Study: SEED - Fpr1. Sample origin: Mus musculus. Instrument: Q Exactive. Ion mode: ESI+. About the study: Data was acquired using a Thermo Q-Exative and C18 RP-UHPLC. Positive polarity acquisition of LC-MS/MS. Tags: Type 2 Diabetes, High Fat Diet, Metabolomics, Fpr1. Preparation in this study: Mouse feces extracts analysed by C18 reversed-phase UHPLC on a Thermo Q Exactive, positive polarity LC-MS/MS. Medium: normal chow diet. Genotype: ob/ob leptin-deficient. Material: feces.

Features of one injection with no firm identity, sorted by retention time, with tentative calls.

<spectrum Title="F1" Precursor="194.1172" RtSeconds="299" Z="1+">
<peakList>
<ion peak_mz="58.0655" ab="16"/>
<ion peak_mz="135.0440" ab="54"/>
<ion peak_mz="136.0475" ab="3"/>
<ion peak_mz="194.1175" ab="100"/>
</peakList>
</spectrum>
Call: Mass differences fit C3H9N to 135.0440. Fragment formulas: 135.0440 C8H7O2+, 58.0655 C3H8N+. [M]+ of C11H16NO2; best candidate, uncertain: (4-carboxyphenyl)methyl-trimethylazanium, C[N+](C)(C)Cc1ccc(C(=O)O)cc1.
Possible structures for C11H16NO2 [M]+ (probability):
  (4-carboxyphenyl)methyl-trimethylazanium, C[N+](C)(C)Cc1ccc(C(=O)O)cc1 (0.58)
  (3-carboxyphenyl)methyl-trimethylazanium, C[N+](C)(C)Cc1cccc(C(=O)O)c1 (0.06)
  something else (0.36)

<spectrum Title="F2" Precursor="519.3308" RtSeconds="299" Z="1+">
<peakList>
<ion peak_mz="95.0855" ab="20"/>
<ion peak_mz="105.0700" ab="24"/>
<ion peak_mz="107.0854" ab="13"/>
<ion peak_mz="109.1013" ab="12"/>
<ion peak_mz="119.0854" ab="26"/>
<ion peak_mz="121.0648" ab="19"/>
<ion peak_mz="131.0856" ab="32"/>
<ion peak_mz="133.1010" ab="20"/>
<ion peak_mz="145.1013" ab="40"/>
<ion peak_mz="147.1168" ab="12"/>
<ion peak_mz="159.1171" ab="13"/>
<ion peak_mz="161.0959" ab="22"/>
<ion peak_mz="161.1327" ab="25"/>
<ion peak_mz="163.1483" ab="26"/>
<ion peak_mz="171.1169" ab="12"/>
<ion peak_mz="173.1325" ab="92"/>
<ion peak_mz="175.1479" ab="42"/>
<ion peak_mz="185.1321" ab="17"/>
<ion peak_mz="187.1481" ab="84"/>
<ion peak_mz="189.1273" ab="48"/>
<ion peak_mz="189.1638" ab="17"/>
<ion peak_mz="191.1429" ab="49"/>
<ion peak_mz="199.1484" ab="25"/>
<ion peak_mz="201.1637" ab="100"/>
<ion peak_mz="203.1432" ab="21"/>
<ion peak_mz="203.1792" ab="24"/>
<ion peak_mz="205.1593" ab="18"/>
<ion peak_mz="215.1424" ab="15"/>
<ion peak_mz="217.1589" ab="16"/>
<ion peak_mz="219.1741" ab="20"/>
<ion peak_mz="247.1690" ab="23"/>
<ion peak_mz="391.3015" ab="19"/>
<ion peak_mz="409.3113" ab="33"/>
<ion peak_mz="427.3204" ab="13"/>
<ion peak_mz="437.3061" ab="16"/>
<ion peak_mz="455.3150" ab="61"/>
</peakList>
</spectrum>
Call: Mass differences fit CH2O2 + H2O to 455.3150. Likely CC1(C)CCC2(C(=O)O)CCC3(C)C(=CCC4C5(C)CC(O)C(O)C(C)(C(=O)O)C5CCC43C)C2C1O or a close isomer (C30H46O7, [M+H]+). Likely class: Prenol lipids.

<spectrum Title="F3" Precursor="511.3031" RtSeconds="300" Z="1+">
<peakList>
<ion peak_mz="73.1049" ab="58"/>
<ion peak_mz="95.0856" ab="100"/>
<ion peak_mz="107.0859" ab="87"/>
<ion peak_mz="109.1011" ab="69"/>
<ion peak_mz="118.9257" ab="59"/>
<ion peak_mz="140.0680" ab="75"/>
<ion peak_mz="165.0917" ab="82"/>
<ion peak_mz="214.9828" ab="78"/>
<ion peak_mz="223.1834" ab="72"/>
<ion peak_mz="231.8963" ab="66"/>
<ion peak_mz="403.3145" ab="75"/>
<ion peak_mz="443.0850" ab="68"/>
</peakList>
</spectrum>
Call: Composition C29H44NaO6+; not identified further. Another ion of the same compound would help confirm this.

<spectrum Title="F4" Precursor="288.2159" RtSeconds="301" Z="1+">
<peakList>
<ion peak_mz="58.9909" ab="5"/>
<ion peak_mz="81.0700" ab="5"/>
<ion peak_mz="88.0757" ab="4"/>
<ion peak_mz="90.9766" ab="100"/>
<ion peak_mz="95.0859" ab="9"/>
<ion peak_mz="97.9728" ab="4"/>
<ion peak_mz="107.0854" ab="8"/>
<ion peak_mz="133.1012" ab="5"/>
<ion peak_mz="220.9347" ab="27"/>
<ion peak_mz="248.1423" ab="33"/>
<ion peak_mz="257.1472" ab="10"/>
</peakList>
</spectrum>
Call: Low-mass fragments fit 95.0859 C7H11+, 81.0700 C6H9+.

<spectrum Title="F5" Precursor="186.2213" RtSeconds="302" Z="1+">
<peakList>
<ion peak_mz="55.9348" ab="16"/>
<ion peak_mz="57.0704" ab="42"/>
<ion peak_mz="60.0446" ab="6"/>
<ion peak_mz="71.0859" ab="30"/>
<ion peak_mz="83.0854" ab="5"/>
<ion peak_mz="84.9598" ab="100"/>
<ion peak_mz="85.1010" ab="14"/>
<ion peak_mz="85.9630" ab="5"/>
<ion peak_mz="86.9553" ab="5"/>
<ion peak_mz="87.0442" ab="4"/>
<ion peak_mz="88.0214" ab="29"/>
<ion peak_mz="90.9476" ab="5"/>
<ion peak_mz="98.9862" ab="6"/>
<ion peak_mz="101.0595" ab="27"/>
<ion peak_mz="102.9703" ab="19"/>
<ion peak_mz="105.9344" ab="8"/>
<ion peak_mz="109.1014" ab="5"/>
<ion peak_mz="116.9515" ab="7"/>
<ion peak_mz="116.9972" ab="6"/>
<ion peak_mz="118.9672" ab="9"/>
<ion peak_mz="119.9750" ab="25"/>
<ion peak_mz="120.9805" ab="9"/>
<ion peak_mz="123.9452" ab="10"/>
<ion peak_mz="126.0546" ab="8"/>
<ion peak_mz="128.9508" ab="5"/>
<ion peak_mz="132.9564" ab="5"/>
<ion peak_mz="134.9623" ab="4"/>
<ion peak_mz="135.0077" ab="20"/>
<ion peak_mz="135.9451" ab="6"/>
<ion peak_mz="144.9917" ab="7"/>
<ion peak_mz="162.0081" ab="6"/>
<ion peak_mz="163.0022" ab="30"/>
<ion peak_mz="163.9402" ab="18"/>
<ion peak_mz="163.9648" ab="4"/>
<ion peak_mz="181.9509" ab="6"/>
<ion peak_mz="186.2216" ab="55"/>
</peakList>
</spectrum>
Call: Composition C12H28N+; not identified further. Much of the strong signal is not assigned to this ion.

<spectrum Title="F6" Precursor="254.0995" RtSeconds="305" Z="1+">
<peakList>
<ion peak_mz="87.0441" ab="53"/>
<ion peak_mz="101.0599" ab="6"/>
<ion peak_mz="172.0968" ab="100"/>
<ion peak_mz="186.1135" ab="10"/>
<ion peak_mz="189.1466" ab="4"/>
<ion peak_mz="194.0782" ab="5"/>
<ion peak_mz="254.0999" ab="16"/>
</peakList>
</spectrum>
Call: [M+Na]+ of C10H17NO5; best candidate, uncertain: 2-[acetyl(2-acetyloxyethyl)amino]ethyl acetate, CC(=O)OCCN(CCOC(C)=O)C(C)=O. Likely class: Carboxylic acids and derivatives.
Possible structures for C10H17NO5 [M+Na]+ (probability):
  2-[acetyl(2-acetyloxyethyl)amino]ethyl acetate, CC(=O)OCCN(CCOC(C)=O)C(C)=O (0.65)
  something else (0.35)

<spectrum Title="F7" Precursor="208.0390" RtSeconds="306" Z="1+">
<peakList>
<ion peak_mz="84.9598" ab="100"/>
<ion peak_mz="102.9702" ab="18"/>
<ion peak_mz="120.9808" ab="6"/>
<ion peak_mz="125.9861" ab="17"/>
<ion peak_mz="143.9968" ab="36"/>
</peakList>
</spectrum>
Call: Likely calcium adduct ion: CaC7H10N3O2+.

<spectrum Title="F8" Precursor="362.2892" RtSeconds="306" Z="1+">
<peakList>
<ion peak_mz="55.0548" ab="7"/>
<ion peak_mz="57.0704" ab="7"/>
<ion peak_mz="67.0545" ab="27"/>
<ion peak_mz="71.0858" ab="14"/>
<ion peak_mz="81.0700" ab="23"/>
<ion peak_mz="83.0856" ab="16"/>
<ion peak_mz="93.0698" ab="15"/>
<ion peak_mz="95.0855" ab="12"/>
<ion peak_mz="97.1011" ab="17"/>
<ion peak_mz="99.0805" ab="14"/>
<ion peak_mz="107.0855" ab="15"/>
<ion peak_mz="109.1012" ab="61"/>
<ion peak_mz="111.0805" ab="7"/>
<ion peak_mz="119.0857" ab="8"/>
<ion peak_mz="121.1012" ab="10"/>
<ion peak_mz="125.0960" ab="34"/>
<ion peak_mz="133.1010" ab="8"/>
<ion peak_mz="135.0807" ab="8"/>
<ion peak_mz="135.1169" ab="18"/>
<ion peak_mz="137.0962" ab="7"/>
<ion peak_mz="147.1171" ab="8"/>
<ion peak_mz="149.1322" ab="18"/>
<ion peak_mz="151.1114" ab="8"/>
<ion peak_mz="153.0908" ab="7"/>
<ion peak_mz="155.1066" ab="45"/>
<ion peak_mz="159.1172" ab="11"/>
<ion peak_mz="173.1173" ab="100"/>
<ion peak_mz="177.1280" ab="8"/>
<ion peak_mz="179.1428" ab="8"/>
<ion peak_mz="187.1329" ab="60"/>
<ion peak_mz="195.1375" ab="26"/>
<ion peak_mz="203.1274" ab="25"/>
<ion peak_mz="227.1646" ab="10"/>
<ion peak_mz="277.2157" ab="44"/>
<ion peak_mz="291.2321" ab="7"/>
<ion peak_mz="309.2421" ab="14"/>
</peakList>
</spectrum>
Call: Assigned ions: 277.2157 C18H29O2+, 187.1329 C10H19O3+, 173.1173 C9H17O3+, 155.1066 C9H15O2+, 125.0960 C8H13O+, 109.1012 C8H13+. Ion C19H40NO5+, likely [M+NH4]+ of C19H36O5; structure open. Likely class: Fatty Acyls.
